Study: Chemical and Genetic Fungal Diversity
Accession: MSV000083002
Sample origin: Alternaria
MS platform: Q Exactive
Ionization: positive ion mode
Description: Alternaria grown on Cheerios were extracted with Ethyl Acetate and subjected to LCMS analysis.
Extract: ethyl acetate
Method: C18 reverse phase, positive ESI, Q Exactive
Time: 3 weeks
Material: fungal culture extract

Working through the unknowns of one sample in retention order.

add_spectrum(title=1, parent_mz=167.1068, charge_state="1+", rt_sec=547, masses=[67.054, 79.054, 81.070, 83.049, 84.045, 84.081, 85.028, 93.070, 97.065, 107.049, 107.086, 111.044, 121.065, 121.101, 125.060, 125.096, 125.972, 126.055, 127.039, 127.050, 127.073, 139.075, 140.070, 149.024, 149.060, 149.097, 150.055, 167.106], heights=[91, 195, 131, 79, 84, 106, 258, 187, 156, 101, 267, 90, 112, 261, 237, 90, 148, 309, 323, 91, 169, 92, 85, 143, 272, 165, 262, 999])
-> Mass differences fit H2O to 149.097, C3H6 to 125.060, CH2O2 to 121.101, C2H4O2 to 107.086. Small ions: 125.096 C8H13O+, 125.060 C7H9O2+, 121.101 C9H13+, 121.065 C8H9O+, 111.044 C6H7O2+, 107.086 C8H11+, 107.049 C7H7O+, 97.065 C6H9O+, 93.070 C7H9+, 85.028 C4H5O2+, 83.049 C5H7O+, 81.070 C6H9+, 79.054 C6H7+, 67.054 C5H7+. No confident formula. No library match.

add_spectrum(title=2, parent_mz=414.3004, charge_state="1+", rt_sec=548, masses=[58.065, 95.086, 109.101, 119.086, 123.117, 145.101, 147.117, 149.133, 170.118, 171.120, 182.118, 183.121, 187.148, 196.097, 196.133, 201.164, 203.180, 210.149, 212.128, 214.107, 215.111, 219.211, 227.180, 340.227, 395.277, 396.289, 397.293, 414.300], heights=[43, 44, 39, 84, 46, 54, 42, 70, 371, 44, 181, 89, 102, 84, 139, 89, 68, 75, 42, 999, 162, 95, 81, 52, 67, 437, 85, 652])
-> Ion C26H40NO3+, likely [M+H]+ of C26H39NO3; structure open.
Chance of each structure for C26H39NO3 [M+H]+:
CC=C(C)C1C=CC2CC(C)CC(C)C2C1C(O)=C1C(=O)C(C(C)CC)N(C)C1=O (0.28)
Trichobotrysin E, CC=C(C)C1C(C)=CC2CCCC(C)C2C1C(O)=C1C(=O)C(C(C)CC)N(C)C1=O (0.17)
something else (0.55)
Peak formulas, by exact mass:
414.300 C26H40NO3+ precursor
396.289 C26H38NO2+
340.227 C22H30NO2+
227.180 C17H23+
219.211 C16H27+
212.128 C11H18NO3+
210.149 C12H20NO2+
203.180 C15H23+
201.164 C15H21+
196.133 C11H18NO2+
196.097 C10H14NO3+
187.148 C14H19+
182.118 C10H16NO2+
170.118 C9H16NO2+
149.133 C11H17+
147.117 C11H15+
145.101 C11H13+
123.117 C9H15+
119.086 C9H11+
95.086 C7H11+
58.065 C3H8N+

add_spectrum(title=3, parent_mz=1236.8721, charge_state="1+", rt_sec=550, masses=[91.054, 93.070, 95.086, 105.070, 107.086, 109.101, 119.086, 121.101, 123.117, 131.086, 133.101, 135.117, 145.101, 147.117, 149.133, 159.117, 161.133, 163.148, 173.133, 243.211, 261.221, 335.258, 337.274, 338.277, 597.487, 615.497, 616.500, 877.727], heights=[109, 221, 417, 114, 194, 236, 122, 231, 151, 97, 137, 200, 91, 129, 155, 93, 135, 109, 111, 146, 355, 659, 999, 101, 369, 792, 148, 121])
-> Small ions: 173.133 C13H17+, 163.148 C12H19+, 161.133 C12H17+, 159.117 C12H15+, 149.133 C11H17+, 147.117 C11H15+, 145.101 C11H13+, 135.117 C10H15+, 133.101 C10H13+, 131.086 C10H11+, 123.117 C9H15+, 121.101 C9H13+, 119.086 C9H11+, 109.101 C8H13+, 107.086 C8H11+, 105.070 C8H9+, 95.086 C7H11+, 93.070 C7H9+, 91.054 C7H7+. No confident formula. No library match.

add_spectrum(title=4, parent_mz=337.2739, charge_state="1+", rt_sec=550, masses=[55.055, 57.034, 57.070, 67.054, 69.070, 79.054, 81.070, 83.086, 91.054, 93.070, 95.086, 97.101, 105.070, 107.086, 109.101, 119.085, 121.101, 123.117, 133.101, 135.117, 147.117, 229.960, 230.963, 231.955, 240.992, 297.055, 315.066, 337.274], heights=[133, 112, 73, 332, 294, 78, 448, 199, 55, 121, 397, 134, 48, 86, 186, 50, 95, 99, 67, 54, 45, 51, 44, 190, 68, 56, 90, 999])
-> A weak lead: MG 18:2, C21H38O4, [M+H-H2O]+.
Peak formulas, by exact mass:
337.274 C21H37O3+ precursor
147.117 C11H15+
135.117 C10H15+
133.101 C10H13+
123.117 C9H15+
121.101 C9H13+
119.085 C9H11+
109.101 C8H13+
107.086 C8H11+
105.070 C8H9+
97.101 C7H13+
95.086 C7H11+
93.070 C7H9+
91.054 C7H7+
83.086 C6H11+
81.070 C6H9+
79.054 C6H7+
69.070 C5H9+
67.054 C5H7+
57.070 C4H9+
57.034 C3H5O+
55.055 C4H7+

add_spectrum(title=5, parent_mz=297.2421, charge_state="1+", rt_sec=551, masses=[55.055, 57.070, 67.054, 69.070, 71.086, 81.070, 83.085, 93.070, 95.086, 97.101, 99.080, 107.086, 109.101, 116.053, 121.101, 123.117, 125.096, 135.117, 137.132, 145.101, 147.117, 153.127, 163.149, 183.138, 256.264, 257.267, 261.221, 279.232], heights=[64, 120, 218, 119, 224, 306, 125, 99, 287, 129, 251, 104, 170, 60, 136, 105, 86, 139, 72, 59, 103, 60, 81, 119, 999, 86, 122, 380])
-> The ion is C18H33O3+.
Peak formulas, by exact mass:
279.232 C18H31O2+
261.221 C18H29O+
183.138 C11H19O2+
163.149 C12H19+
153.127 C10H17O+
147.117 C11H15+
145.101 C11H13+
137.132 C10H17+
135.117 C10H15+
125.096 C8H13O+
123.117 C9H15+
121.101 C9H13+
109.101 C8H13+
107.086 C8H11+
99.080 C6H11O+
97.101 C7H13+
95.086 C7H11+
93.070 C7H9+
83.085 C6H11+
81.070 C6H9+
71.086 C5H11+
69.070 C5H9+
67.054 C5H7+
57.070 C4H9+
55.055 C4H7+

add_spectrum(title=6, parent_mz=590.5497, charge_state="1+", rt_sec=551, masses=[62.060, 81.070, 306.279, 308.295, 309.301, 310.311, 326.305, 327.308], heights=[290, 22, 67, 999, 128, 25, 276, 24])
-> Ion C38H72NO3+, likely [M+H]+ of C38H71NO3; structure open.
Peak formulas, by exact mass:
326.305 C20H40NO2+
308.295 C20H38NO+
306.279 C20H36NO+
62.060 C2H8NO+

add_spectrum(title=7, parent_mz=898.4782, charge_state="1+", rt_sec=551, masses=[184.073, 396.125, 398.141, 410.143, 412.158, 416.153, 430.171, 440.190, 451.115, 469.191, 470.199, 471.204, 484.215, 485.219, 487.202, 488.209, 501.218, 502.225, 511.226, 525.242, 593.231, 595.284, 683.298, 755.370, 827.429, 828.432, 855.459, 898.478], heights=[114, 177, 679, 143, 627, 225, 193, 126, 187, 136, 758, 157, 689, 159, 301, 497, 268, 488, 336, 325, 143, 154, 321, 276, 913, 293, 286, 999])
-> No confident formula. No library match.

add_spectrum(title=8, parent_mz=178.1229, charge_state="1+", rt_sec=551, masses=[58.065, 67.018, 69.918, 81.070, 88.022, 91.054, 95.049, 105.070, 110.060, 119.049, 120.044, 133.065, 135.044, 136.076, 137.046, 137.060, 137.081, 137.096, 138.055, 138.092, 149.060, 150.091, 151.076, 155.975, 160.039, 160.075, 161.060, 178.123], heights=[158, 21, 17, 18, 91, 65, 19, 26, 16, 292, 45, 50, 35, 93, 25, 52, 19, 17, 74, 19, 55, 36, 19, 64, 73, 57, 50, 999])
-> Ion C11H16NO+, likely [M+H]+ of C11H15NO; structure open.
Peak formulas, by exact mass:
178.123 C11H16NO+ precursor
150.091 C9H12NO+
138.092 C8H12NO+
137.096 C9H13O+
136.076 C8H10NO+
133.065 C9H9O+
120.044 C7H6NO+
119.049 C8H7O+
110.060 C6H8NO+
105.070 C8H9+
95.049 C6H7O+
91.054 C7H7+
81.070 C6H9+
67.018 C4H3O+
58.065 C3H8N+

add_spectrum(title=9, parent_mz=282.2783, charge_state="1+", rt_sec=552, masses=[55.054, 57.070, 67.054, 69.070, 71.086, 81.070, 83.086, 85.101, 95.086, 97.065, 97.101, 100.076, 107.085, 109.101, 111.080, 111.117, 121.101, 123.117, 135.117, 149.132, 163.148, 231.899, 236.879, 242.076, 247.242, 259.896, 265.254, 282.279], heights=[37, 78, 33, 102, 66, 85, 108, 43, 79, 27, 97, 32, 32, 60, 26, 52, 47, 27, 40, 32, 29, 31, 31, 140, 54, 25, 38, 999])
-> The ion is C18H36NO+. Class: Fatty Acyls.
Peak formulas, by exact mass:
282.279 C18H36NO+ precursor
265.254 C18H33O+
247.242 C18H31+
149.132 C11H17+
135.117 C10H15+
123.117 C9H15+
121.101 C9H13+
111.117 C8H15+
111.080 C7H11O+
109.101 C8H13+
107.085 C8H11+
100.076 C5H10NO+
97.101 C7H13+
97.065 C6H9O+
95.086 C7H11+
85.101 C6H13+
83.086 C6H11+
81.070 C6H9+
71.086 C5H11+
69.070 C5H9+
67.054 C5H7+
57.070 C4H9+
55.054 C4H7+

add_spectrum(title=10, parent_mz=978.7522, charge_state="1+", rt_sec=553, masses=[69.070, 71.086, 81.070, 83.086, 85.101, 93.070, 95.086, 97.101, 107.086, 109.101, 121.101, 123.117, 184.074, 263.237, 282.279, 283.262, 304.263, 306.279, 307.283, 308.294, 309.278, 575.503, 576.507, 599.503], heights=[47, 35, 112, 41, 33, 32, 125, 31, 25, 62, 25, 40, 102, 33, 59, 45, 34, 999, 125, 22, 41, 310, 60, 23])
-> Ion C57H105NO9P+, likely [M+H]+ of C57H104NO9P; structure open. A better scan would help confirm this.
Chance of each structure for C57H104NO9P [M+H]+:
CCCCCC=CCC=CCCCCCCCC(=O)NCCOP(=O)(O)OCC(COC(=O)CCCCCCCCCCCCCCC)OC(=O)CCCCCCCC=CCC=CCCCCC (0.30)
CCCCCC=CCC=CCCCCCCCC(=O)NCCOP(=O)(O)OCC(COC(=O)CCCCCCCC=CCC=CCCCCC)OC(=O)CCCCCCCCCCCCCCC (0.18)
something else (0.52)
Peak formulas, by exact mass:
575.503 C37H67O4+
306.279 C20H36NO+
282.279 C18H36NO+
184.074 C5H15NO4P+
123.117 C9H15+
109.101 C8H13+
95.086 C7H11+
83.086 C6H11+
81.070 C6H9+
69.070 C5H9+

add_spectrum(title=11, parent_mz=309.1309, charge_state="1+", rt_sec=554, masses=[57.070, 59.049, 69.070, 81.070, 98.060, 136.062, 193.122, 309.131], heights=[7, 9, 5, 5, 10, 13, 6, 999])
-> Ion C14H22NaO6+, likely [M+Na]+ of C14H22O6; structure open. A better scan would help confirm this.
Peak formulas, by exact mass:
309.131 C14H22NaO6+ precursor
193.122 C12H17O2+
81.070 C6H9+
69.070 C5H9+
59.049 C3H7O+
57.070 C4H9+

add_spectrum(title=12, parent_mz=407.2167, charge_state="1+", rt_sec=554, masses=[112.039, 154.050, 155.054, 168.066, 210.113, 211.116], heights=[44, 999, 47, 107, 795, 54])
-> Small ions: 168.066 C8H10NO3+, 154.050 C7H8NO3+. No confident formula. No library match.

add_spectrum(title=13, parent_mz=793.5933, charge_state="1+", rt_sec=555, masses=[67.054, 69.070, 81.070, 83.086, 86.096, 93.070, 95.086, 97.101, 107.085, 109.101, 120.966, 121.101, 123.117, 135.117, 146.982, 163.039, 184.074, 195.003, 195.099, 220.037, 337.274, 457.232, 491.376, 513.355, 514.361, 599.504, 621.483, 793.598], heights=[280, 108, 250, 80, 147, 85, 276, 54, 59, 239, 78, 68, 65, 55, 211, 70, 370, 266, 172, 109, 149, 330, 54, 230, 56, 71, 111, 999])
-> Small ions: 135.117 C10H15+, 123.117 C9H15+, 121.101 C9H13+, 109.101 C8H13+, 107.085 C8H11+, 97.101 C7H13+, 95.086 C7H11+, 93.070 C7H9+, 86.096 C5H12N+, 83.086 C6H11+, 81.070 C6H9+, 69.070 C5H9+, 67.054 C5H7+. No confident formula. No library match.

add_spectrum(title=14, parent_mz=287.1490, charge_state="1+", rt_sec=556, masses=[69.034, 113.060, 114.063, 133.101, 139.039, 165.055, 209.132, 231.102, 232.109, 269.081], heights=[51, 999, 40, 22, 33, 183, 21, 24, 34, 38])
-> Tentatively C=C(C)C(=O)OCCOCCOCCOC(=O)C(=C)C (C14H22O6, [M+H]+).
Chance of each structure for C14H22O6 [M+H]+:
C=C(C)C(=O)OCCOCCOCCOC(=O)C(=C)C (0.69)
something else (0.31)
Peak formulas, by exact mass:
113.060 C6H9O2+
69.034 C4H5O+

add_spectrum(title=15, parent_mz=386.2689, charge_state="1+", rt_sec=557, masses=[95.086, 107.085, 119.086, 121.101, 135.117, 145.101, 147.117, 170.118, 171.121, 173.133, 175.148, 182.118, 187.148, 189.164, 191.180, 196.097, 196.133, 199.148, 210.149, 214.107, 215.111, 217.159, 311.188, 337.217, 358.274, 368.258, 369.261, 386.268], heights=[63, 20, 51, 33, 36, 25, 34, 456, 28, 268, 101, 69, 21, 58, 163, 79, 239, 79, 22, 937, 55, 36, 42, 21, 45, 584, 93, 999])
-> Ion C24H36NO3+, likely [M+H]+ of C24H35NO3; structure open.
Peak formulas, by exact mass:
386.268 C24H36NO3+ precursor
368.258 C24H34NO2+
358.274 C23H36NO2+
199.148 C15H19+
196.133 C11H18NO2+
196.097 C10H14NO3+
191.180 C14H23+
189.164 C14H21+
182.118 C10H16NO2+
175.148 C13H19+
173.133 C13H17+
170.118 C9H16NO2+
119.086 C9H11+
95.086 C7H11+

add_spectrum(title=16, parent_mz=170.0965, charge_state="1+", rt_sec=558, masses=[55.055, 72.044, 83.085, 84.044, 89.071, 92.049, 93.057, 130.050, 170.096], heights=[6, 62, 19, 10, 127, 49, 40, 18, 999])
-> The ion is C12H12N+.

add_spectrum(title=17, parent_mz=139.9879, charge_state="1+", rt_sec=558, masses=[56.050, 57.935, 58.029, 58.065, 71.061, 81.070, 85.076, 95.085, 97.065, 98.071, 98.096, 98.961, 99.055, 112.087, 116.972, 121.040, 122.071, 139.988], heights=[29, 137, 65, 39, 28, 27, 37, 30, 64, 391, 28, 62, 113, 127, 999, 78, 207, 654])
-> No confident formula. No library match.

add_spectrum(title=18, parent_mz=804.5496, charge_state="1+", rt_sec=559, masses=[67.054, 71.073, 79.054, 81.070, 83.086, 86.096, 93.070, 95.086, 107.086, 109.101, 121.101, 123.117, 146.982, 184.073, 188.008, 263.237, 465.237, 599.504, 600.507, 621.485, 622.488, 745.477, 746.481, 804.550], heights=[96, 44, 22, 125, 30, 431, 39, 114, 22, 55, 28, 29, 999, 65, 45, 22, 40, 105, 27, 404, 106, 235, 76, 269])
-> A weak lead: PC 36:4, C44H80NO8P, [M+Na]+.
Peak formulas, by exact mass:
804.550 C44H80NNaO8P+ precursor
745.477 C41H71NaO8P+
599.504 C39H67O4+
465.237 C23H39NaO6P+
188.008 C4H8NNaO4P+
146.982 C2H5NaO4P+
109.101 C8H13+
95.086 C7H11+
86.096 C5H12N+
81.070 C6H9+
67.054 C5H7+

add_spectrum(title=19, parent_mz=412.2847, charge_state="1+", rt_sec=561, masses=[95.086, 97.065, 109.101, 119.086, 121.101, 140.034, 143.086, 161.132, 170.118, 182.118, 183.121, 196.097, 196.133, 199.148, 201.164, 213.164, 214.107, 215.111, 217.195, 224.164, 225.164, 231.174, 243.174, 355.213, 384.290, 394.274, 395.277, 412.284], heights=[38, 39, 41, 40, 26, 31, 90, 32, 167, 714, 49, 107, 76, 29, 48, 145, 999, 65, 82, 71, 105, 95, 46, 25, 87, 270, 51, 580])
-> The ion is C26H38NO3+.
Peak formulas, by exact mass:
412.284 C26H38NO3+ precursor
394.274 C26H36NO2+
384.290 C25H38NO2+
243.174 C17H23O+
231.174 C16H23O+
225.164 C17H21+
224.164 C13H22NO2+
217.195 C16H25+
213.164 C16H21+
201.164 C15H21+
196.133 C11H18NO2+
196.097 C10H14NO3+
182.118 C10H16NO2+
170.118 C9H16NO2+
143.086 C11H11+
109.101 C8H13+
